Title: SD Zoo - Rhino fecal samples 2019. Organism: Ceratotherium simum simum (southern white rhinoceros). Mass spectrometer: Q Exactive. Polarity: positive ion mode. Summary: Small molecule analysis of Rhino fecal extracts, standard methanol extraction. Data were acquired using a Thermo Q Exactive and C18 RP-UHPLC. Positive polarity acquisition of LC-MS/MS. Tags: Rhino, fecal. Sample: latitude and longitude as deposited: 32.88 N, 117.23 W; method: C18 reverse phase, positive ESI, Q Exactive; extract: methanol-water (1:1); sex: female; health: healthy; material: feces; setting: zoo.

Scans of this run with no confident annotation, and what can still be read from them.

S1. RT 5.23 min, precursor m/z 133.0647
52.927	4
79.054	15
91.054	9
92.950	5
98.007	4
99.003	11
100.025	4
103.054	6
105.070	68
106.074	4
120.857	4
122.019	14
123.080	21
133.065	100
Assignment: Composition C9H9O+; not identified further. A better scan would help confirm this.

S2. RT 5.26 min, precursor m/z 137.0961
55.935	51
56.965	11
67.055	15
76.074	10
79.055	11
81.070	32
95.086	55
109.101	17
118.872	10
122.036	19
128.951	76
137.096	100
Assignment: Composition C9H13O+; not identified further.

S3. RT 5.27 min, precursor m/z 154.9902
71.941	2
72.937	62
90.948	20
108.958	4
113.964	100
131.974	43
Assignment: Likely inorganic or metal-containing ion.

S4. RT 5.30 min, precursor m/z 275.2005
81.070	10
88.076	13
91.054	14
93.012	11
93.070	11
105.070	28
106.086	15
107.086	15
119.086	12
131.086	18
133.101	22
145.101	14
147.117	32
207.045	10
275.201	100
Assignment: Composition C18H27O2+; not identified further. A better scan would help confirm this.

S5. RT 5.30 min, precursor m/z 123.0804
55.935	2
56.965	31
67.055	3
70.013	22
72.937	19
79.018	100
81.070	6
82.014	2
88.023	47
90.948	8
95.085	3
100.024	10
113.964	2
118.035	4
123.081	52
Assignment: C8H11O+; most likely C8H10O as [M+H]+. No structure assigned.

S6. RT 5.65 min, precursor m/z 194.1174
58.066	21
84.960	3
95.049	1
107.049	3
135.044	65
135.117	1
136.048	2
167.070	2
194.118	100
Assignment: [M]+ of C11H16NO2; best candidate, uncertain: (4-carboxyphenyl)methyl-trimethylazanium, C[N+](C)(C)Cc1ccc(C(=O)O)cc1.
Candidates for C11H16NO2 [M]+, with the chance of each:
57% (4-carboxyphenyl)methyl-trimethylazanium, C[N+](C)(C)Cc1ccc(C(=O)O)cc1
6% (3-carboxyphenyl)methyl-trimethylazanium, C[N+](C)(C)Cc1cccc(C(=O)O)c1
37% not listed

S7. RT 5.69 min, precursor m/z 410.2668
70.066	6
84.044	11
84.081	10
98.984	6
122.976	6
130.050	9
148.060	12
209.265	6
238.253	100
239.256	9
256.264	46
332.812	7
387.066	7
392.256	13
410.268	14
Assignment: Fragments: 392.256 C19H39NO5P+, 256.264 C16H34NO+, 238.253 C16H32N+, 84.044 C4H6NO+. Likely the lipid LPE O-14:1 (C19H40NO6P, [M+H]+).

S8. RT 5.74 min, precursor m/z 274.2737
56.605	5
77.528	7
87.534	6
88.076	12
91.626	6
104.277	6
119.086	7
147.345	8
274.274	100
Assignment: Composition C16H36NO2+; not identified further. A better scan would help confirm this.

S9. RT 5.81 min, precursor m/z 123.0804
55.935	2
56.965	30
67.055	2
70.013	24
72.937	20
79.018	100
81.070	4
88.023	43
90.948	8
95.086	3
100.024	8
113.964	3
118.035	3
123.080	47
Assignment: C8H11O+; most likely C8H10O as [M+H]+. No structure assigned.

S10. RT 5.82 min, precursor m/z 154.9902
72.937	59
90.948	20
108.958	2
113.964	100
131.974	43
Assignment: Likely inorganic or metal-containing ion.

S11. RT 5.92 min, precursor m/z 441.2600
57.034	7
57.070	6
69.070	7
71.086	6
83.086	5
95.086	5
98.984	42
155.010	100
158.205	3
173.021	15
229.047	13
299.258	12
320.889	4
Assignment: Assigned ions: 229.047 C6H14O7P+, 173.021 C3H10O6P+, 155.010 C3H8O5P+, 98.984 H4O4P+. A weak lead: LPG O-14:1, C20H41O8P, [M+H]+.

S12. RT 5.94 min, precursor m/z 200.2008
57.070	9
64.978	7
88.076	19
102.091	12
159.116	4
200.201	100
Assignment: Likely Dodecanamide, CCCCCCCCCCCC(N)=O or a close isomer (C12H25NO, [M+H]+).
Candidates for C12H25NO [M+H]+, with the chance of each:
79% Dodecanamide, CCCCCCCCCCCC(N)=O
21% not listed

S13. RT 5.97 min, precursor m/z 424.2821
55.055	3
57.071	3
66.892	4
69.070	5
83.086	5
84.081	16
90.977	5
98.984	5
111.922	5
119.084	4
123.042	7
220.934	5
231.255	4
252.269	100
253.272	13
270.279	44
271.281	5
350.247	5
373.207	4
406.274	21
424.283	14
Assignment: C20H43NO6P+; most likely C20H42NO6P as [M+H]+. No structure assigned. Likely class: Glycerophospholipids.

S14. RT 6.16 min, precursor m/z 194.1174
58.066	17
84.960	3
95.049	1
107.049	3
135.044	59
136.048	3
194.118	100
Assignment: [M]+ of C11H16NO2; best candidate, uncertain: (4-carboxyphenyl)methyl-trimethylazanium, C[N+](C)(C)Cc1ccc(C(=O)O)cc1.
Candidates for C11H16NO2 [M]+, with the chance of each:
57% (4-carboxyphenyl)methyl-trimethylazanium, C[N+](C)(C)Cc1ccc(C(=O)O)cc1
6% (3-carboxyphenyl)methyl-trimethylazanium, C[N+](C)(C)Cc1cccc(C(=O)O)c1
37% not listed

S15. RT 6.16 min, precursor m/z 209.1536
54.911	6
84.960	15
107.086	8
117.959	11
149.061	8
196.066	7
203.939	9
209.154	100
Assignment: Composition C13H21O2+; not identified further. A better scan would help confirm this.

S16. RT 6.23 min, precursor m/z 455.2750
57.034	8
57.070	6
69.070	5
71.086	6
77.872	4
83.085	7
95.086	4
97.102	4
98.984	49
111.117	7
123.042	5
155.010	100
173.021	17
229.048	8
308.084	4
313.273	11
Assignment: A weak lead: LPG O-15:1, C21H43O8P, [M+H]+.
